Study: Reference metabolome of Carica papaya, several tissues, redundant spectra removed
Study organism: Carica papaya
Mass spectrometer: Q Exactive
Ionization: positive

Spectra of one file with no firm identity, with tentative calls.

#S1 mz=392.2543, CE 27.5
#1 (69.0706;7) C5H9+
#2 (70.0658;10) C4H8N+
#3 (86.0969;100) C5H12N+
#4 (120.0809;28) C8H10N+
#5 (199.1803;24) C11H23N2O+ (loss of C10H11NO3)
#6 (227.1750;15) C12H23N2O2+ (loss of C9H11NO2)
#7 (233.1646;9) C14H21N2O+ (loss of C7H13NO3)
#8 (238.1800;5) C14H24NO2+ (loss of C7H10N2O2)
#9 (240.1959;4) C14H26NO2+ (loss of C7H8N2O2)
#10 (261.1594;5) C15H21N2O2+ (loss of C6H13NO2)
#11 (279.1701;8) C15H23N2O3+ (loss of C6H11NO)
What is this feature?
[M+H]+ of C21H33N3O4; a weak lead is Leu-Leu-Phe, CC(C)CC(N)C(=O)NC(CC(C)C)C(=O)NC(Cc1ccccc1)C(=O)O or something close to it.
Ranked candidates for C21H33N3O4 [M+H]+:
  Leu-Leu-Phe, CC(C)CC(N)C(=O)NC(CC(C)C)C(=O)NC(Cc1ccccc1)C(=O)O (21%)
  Ile-Leu-Phe, CCC(C)C(N)C(=O)NC(CC(C)C)C(=O)NC(Cc1ccccc1)C(=O)O (5%)
  Leu-Ile-Phe, CCC(C)C(NC(=O)C(N)CC(C)C)C(=O)NC(Cc1ccccc1)C(=O)O (5%)
  Ile-Ile-Phe, CCC(C)C(N)C(=O)NC(C(=O)NC(Cc1ccccc1)C(=O)O)C(C)CC (4%)
  none of these (65%)

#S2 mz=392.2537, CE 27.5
#1 (70.0658;5) C4H8N+
#2 (86.0969;67) C5H12N+
#3 (120.0808;100) C8H10N+
#4 (199.1802;5) C11H23N2O+ (loss of C10H11NO3)
#5 (233.1645;43) C14H21N2O+ (loss of C7H13NO3)
#6 (245.1856;5) C12H25N2O3+ (loss of C9H9NO)
#7 (261.1594;20) C15H21N2O2+ (loss of C6H13NO2)
What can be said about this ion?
[M+H]+ of C21H33N3O4; a weak lead is Phe-Leu-Ile, CCC(C)C(NC(=O)C(CC(C)C)NC(=O)C(N)Cc1ccccc1)C(=O)O or something close to it. Class: Polypeptides.

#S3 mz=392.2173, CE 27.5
#1 (70.0658;100) C4H8N+
#2 (72.0815;10) C4H10N+
#3 (84.0449;9) C4H6NO+
#4 (84.0813;14) C5H10N+
#5 (86.0969;37) C5H12N+
#6 (110.0715;4) C5H8N3+
#7 (120.0809;9) C8H10N+
#8 (129.1022;9) C6H13N2O+
#9 (136.0756;8) C8H10NO+
#10 (163.0389;15) C9H7O3+
#11 (183.1491;23) C10H19N2O+
#12 (211.1438;15) C11H19N2O2+ (loss of C9H11NO3)
#13 (252.9792;8)
#14 (375.1182;9)
#15 (392.2188;5) C20H30N3O5+ (precursor)
Best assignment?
Likely formula C20H29N3O5 ([M+H]+, ion C20H30N3O5+).

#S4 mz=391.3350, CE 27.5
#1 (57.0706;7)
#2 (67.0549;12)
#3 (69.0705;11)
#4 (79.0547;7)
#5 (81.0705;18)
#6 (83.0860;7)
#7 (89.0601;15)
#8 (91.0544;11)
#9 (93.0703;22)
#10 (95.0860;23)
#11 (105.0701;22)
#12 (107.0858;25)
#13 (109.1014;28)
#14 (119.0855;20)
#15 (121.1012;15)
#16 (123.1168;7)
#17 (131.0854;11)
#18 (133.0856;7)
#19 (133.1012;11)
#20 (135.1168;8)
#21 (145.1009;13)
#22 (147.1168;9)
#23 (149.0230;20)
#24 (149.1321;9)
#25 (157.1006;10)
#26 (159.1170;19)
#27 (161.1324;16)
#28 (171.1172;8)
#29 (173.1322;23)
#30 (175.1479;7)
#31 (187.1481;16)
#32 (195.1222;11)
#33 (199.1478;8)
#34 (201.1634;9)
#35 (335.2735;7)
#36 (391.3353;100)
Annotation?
Mass differences fit C4H8 to 335.2735. By mass alone: 173.1322 C13H17+, 171.1172 C13H15+, 161.1324 C12H17+, 159.1170 C12H15+, 157.1006 C12H13+, 149.1321 C11H17+, 147.1168 C11H15+, 145.1009 C11H13+, 135.1168 C10H15+, 133.1012 C10H13+, 131.0854 C10H11+, 123.1168 C9H15+, 121.1012 C9H13+, 119.0855 C9H11+, 109.1014 C8H13+, 107.0858 C8H11+, 105.0701 C8H9+, 95.0860 C7H11+, 93.0703 C7H9+, 91.0544 C7H7+, 89.0601 C4H9O2+, 83.0860 C6H11+, 81.0705 C6H9+, 79.0547 C6H7+, 69.0705 C5H9+, 67.0549 C5H7+, 57.0706 C4H9+. Commonly read as 91.0544 (benzyl or tropylium), 89.0601 (polyethylene glycol unit), though other structures fit.

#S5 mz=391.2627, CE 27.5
#1 (57.0707;11) C4H9+
#2 (67.0550;15) C5H7+
#3 (79.0548;17) C6H7+
#4 (81.0705;29) C6H9+
#5 (91.0548;22) C7H7+
#6 (93.0704;27) C7H9+
#7 (95.0496;31) C6H7O+
#8 (95.0860;19) C7H11+
#9 (105.0702;46) C8H9+
#10 (107.0858;20) C8H11+
#11 (117.0700;13) C9H9+
#12 (119.0857;40) C9H11+
#13 (121.0649;11) C8H9O+
#14 (121.1014;16) C9H13+
#15 (131.0853;17) C10H11+
#16 (142.0774;15) C11H10+•
#17 (143.0853;23) C11H11+
#18 (145.1012;33) C11H13+
#19 (147.1168;12) C11H15+
#20 (149.0234;57)
#21 (157.1010;30) C12H13+
#22 (159.1167;14) C12H15+
#23 (169.1012;15) C13H13+
#24 (171.1166;14) C13H15+
#25 (173.1322;10) C13H17+
#26 (181.1012;11) C14H13+
#27 (183.1165;17) C14H15+
#28 (193.1013;13) C15H13+ (loss of C12H22O2)
#29 (195.1167;15) C15H15+ (loss of C12H20O2)
#30 (197.1326;12) C15H17+ (loss of C12H18O2)
#31 (207.1173;12) C16H15+ (loss of C11H20O2)
#32 (209.1325;14) C16H17+ (loss of C11H18O2)
#33 (221.1333;10) C17H17+ (loss of C10H18O2)
#34 (249.1642;11) C19H21+ (loss of C8H14O2)
#35 (373.2514;18) C27H33O+ (loss of H2O)
#36 (391.2623;100) C27H35O2+ (precursor)
What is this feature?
Tentative composition C27H35O2+.

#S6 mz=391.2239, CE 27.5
#1 (55.0187;5) C3H3O+
#2 (55.0550;18) C4H7+
#3 (57.0343;7) C3H5O+
#4 (57.0707;11) C4H9+
#5 (67.0550;12) C5H7+
#6 (69.0706;23) C5H9+
#7 (71.0862;7) C5H11+
#8 (79.0549;8) C6H7+
#9 (81.0704;14) C6H9+
#10 (83.0860;23) C6H11+
#11 (93.0703;9) C7H9+
#12 (95.0860;10) C7H11+
#13 (97.0650;6) C6H9O+
#14 (97.1016;17) C7H13+
#15 (98.9845;76) H4O4P+
#16 (107.0859;6) C8H11+
#17 (109.1014;5) C8H13+
#18 (111.1170;5) C8H15+
#19 (121.1012;17) C9H13+
#20 (123.1167;5) C9H15+
#21 (135.1168;9) C10H15+
#22 (149.0233;20) C8H5O3+
#23 (149.1327;4) C11H17+
#24 (155.0102;100) C3H8O5P+
#25 (219.2105;10) C16H27+ (loss of C3H9O6P)
#26 (237.2210;25) C16H29O+ (loss of C3H7O5P)
Which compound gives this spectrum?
Tentative composition C19H36O6P+.

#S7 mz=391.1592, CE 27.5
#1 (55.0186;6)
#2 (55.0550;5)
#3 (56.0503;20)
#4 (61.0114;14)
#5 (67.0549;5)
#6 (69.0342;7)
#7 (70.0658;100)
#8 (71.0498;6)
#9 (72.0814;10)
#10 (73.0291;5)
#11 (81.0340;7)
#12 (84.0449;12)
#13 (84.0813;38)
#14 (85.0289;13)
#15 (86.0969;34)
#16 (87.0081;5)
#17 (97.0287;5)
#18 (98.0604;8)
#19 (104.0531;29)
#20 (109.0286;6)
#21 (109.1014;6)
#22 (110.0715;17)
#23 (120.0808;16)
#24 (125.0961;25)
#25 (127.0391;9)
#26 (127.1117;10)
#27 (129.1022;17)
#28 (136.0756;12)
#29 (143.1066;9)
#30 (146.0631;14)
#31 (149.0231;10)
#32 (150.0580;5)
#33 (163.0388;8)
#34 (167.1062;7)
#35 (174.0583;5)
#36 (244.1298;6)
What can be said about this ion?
By mass alone: 120.0808 C8H10N+, 110.0715 C5H8N3+, 109.1014 C8H13+, 109.0286 C6H5O2+, 98.0604 C5H8NO+, 87.0081 C3H3O3+, 86.0969 C5H12N+, 85.0289 C4H5O2+, 84.0813 C5H10N+, 84.0449 C4H6NO+, 81.0340 C5H5O+, 73.0291 C3H5O2+, 72.0814 C4H10N+, 71.0498 C4H7O+, 70.0658 C4H8N+, 69.0342 C4H5O+, 67.0549 C5H7+, 56.0503 C3H6N+, 55.0550 C4H7+, 55.0186 C3H3O+. Commonly read as 120.0808 (phenylalanine immonium), 110.0715 (histidine immonium), 86.0969 (leucine or isoleucine immonium), though other structures fit.

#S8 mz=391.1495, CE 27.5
#1 (65.0393;7) C5H5+
#2 (70.0658;6) C4H8N+
#3 (84.0813;4) C5H10N+
#4 (86.0969;9) C5H12N+
#5 (108.0810;10) C7H10N+
#6 (110.0966;5) C7H12N+
#7 (120.0445;9) C7H6NO+
#8 (120.0808;4) C8H10N+
#9 (136.0755;5) C8H10NO+
#10 (138.0912;6) C8H12NO+
#11 (144.0443;5) C9H6NO+
#12 (148.0390;100) C8H6NO2+
#13 (152.0704;24) C8H10NO2+
#14 (162.0549;6) C9H8NO2+
#15 (164.0705;7) C9H10NO2+
#16 (166.0498;41) C8H8NO3+
#17 (172.0390;19) C10H6NO2+
#18 (182.0810;19) C9H12NO3+
#19 (190.0496;15) C10H8NO3+
#20 (204.0653;30) C11H10NO3+ (loss of C8H13NO4)
#21 (253.0968;4) C15H13N2O2+ (loss of C4H10O5)
#22 (255.1125;24) C15H15N2O2+ (loss of C4H8O5)
#23 (273.1230;17) C15H17N2O3+ (loss of C4H6O4)
#24 (281.0916;21) C16H13N2O3+ (loss of C3H10O4)
#25 (299.1022;22) C16H15N2O4+ (loss of C3H8O3)
#26 (317.1126;94) C16H17N2O5+ (loss of C3H6O2)
#27 (318.1165;5)
#28 (335.1232;11) C16H19N2O6+ (loss of C3H4O)
#29 (341.1130;5) C18H17N2O5+ (loss of CH6O2)
#30 (359.1230;31) C18H19N2O6+ (loss of CH4O)
Best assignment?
Tentative composition C19H23N2O7+.

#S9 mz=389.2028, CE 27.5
#1 (56.0502;7) C3H6N+
#2 (70.0658;39) C4H8N+
#3 (72.0815;18) C4H10N+
#4 (74.0607;5) C3H8NO+
#5 (84.0449;77) C4H6NO+
#6 (84.0813;38) C5H10N+
#7 (86.0969;69) C5H12N+
#8 (101.0714;11) C4H9N2O+
#9 (102.0553;22) C4H8NO2+
#10 (110.0716;5) C5H8N3+
#11 (112.0758;6) C6H10NO+
#12 (129.0657;7) C5H9N2O2+
#13 (129.1023;19) C6H13N2O+
#14 (130.0499;62) C5H8NO3+
#15 (140.0704;4) C7H10NO2+
#16 (141.0661;5) C6H9N2O2+
#17 (147.0763;100) C5H11N2O3+
#18 (163.0391;5) C9H7O3+
#19 (197.1284;17) C10H17N2O2+ (loss of C6H12N2O5)
#20 (215.1391;15) C10H19N2O3+ (loss of C6H10N2O4)
#21 (225.1234;7) C11H17N2O3+ (loss of C5H12N2O4)
#22 (243.1333;5) C11H19N2O4+ (loss of C5H10N2O3)
#23 (260.1604;4) C11H22N3O4+ (loss of C5H7NO3)
#24 (371.1908;5)
#25 (371.2323;4)
What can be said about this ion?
[M+H]+ of C16H28N4O7; a weak lead is Leu-Glu-Gln, CC(C)CC(N)C(=O)NC(CCC(=O)O)C(=O)NC(CCC(N)=O)C(=O)O or something close to it.
Ranked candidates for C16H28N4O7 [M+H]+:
  Leu-Glu-Gln, CC(C)CC(N)C(=O)NC(CCC(=O)O)C(=O)NC(CCC(N)=O)C(=O)O (7%)
  Glu-Ile-Gln, CCC(C)C(NC(=O)C(N)CCC(=O)O)C(=O)NC(CCC(N)=O)C(=O)O (3%)
  none of these (90%)

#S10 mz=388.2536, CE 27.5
#1 (55.0550;5) C4H7+
#2 (67.0550;7) C5H7+
#3 (69.0706;7) C5H9+
#4 (70.0658;33)
#5 (72.0815;14)
#6 (84.0450;8)
#7 (84.0813;18)
#8 (85.0290;5) C4H5O2+
#9 (86.0969;49)
#10 (89.0602;100) C4H9O2+
#11 (91.0547;7) C7H7+
#12 (94.0656;5)
#13 (103.0545;4) C8H7+
#14 (105.0703;12) C8H9+
#15 (107.0859;6) C8H11+
#16 (110.0717;7)
#17 (119.0857;23) C9H11+
#18 (120.0810;9)
#19 (121.1012;5) C9H13+
#20 (122.0601;25)
#21 (129.1021;10)
#22 (131.0489;6) C9H7O+
#23 (131.0856;9) C10H11+
#24 (133.0859;62) C6H13O3+
#25 (133.1009;18) C10H13+
#26 (143.0857;6) C11H11+
#27 (145.1008;7) C11H13+
#28 (147.1171;4) C11H15+
#29 (158.1088;5)
#30 (173.1308;11)
#31 (175.1481;43) C13H19+
#32 (177.1120;27) C8H17O4+
#33 (189.1234;6)
#34 (191.1429;36) C13H19O+ (loss of C3H19NO8)
#35 (327.2015;6) C14H31O8+ (loss of C2H7NO)
#36 (371.2273;40) C16H35O9+ (loss of NH3)
Identity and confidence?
Tentative composition C16H38NO9+.

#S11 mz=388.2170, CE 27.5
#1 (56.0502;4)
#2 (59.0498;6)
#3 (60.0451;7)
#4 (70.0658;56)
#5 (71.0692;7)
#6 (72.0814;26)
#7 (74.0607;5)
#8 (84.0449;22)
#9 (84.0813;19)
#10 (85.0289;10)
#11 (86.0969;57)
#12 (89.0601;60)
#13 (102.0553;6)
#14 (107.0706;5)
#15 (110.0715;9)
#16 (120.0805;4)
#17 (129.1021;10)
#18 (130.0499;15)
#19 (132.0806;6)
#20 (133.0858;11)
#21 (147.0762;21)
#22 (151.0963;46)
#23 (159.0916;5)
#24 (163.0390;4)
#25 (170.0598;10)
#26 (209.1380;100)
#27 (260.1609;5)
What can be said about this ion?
By mass alone: 159.0916 C10H11N2+, 147.0762 C5H11N2O3+, 132.0806 C9H10N+, 130.0499 C5H8NO3+, 102.0553 C4H8NO2+, 89.0601 C4H9O2+, 86.0969 C5H12N+, 85.0289 C4H5O2+, 84.0813 C5H10N+, 84.0449 C4H6NO+, 72.0814 C4H10N+, 70.0658 C4H8N+, 60.0451 C2H6NO+, 59.0498 C3H7O+. Commonly read as 89.0601 (polyethylene glycol unit), 86.0969 (leucine or isoleucine immonium), 84.0813 (lysine or pipecolate immonium), though other structures fit. Ranked ion formulas (unconfirmed): C15H34NO10+, score 0.49.

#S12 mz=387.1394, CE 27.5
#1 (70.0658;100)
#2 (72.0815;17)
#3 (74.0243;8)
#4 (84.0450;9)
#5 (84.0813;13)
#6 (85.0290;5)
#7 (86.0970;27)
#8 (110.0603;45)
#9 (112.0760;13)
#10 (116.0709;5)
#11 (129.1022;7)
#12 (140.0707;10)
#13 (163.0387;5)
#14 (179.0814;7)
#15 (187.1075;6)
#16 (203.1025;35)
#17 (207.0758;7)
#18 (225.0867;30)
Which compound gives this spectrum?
Mass differences fit C6H10O5 to 225.0867. Ranked ion formulas (unconfirmed): C16H23N2O9+, score 0.71. The first would be C16H22N2O9 as [M+H]+. If C16H23N2O9+: assigned ions: 225.0867 C10H13N2O4+, 207.0758 C10H11N2O3+, 203.1025 C8H15N2O4+, 187.1075 C8H15N2O3+, 179.0814 C9H11N2O2+, 163.0387 C9H7O3+, 140.0707 C7H10NO2+, 129.1022 C6H13N2O+, 116.0709 C5H10NO2+, 112.0760 C6H10NO+, 110.0603 C6H8NO+, 86.0970 C5H12N+, 85.0290 C4H5O2+, 84.0813 C5H10N+, 84.0450 C4H6NO+, 74.0243 C2H4NO2+, 72.0815 C4H10N+, 70.0658 C4H8N+.

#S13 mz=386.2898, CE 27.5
#1 (55.0550;31) C4H7+
#2 (57.0342;24) C3H5O+
#3 (67.0550;80) C5H7+
#4 (69.0707;32) C5H9+
#5 (69.9355;44)
#6 (70.0657;18)
#7 (79.0548;81) C6H7+
#8 (81.0705;100) C6H9+
#9 (83.0860;20) C6H11+
#10 (91.0546;70) C7H7+
#11 (93.0704;87) C7H9+
#12 (95.0860;61) C7H11+
#13 (105.0702;57) C8H9+
#14 (107.0856;64) C8H11+
#15 (109.1014;28) C8H13+
#16 (117.0698;24) C9H9+
#17 (119.0855;50) C9H11+
#18 (121.1014;43) C9H13+
#19 (131.0855;35) C10H11+
#20 (133.1008;57) C10H13+
#21 (135.1171;38) C10H15+
#22 (145.1011;32) C11H13+
#23 (147.1164;36) C11H15+
#24 (149.1324;21) C11H17+
#25 (159.1165;23) C12H15+
#26 (161.1322;27) C12H17+
#27 (171.1166;17) C13H15+
#28 (175.1481;20) C13H19+
#29 (177.1271;16) C12H17O+
#30 (185.1328;18) C14H17+
#31 (238.1792;13)
#32 (240.1951;18) C14H26NO2+ (loss of C7H14O3)
#33 (241.1947;16) C18H25+ (loss of C3H15NO5)
#34 (259.2057;65) C18H27O+ (loss of C3H13NO4)
#35 (277.2160;39) C18H29O2+ (loss of C3H11NO3)
#36 (351.2519;61) C21H35O4+ (loss of H2O + NH3)
Which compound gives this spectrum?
A weak lead: MG 18:3;O, C21H36O5, [M+NH4]+.

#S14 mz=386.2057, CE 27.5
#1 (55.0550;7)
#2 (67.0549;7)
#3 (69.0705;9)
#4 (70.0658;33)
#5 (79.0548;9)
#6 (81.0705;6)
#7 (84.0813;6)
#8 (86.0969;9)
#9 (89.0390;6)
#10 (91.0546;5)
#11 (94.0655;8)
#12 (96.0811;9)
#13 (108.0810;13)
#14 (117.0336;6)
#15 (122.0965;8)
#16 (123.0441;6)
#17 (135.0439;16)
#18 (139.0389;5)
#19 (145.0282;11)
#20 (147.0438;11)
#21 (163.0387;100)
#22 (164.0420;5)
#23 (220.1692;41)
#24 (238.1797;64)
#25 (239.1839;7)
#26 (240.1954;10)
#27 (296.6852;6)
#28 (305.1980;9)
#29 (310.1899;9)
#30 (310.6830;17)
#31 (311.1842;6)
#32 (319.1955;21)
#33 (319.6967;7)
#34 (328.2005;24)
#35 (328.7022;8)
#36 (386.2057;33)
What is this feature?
By mass alone: 122.0965 C8H12N+, 108.0810 C7H10N+, 96.0811 C6H10N+, 94.0655 C6H8N+, 91.0546 C7H7+, 89.0390 C7H5+, 86.0969 C5H12N+, 84.0813 C5H10N+, 81.0705 C6H9+, 79.0548 C6H7+, 70.0658 C4H8N+, 69.0705 C5H9+, 67.0549 C5H7+, 55.0550 C4H7+. Commonly read as 70.0658 (proline immonium), though other structures fit.

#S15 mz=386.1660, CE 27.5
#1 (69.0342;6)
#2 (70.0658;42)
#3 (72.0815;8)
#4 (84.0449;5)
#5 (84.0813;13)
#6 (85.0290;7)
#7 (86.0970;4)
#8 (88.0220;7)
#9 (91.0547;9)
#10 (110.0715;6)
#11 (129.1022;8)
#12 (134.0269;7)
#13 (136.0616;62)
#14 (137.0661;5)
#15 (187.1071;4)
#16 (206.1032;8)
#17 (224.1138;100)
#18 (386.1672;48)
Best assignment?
Mass differences fit C6H10O5 to 224.1138. By mass alone: 110.0715 C5H8N3+, 91.0547 C7H7+, 85.0290 C4H5O2+, 84.0813 C5H10N+, 72.0815 C4H10N+, 70.0658 C4H8N+, 69.0342 C4H5O+. Commonly read as 70.0658 (proline immonium), though other structures fit.
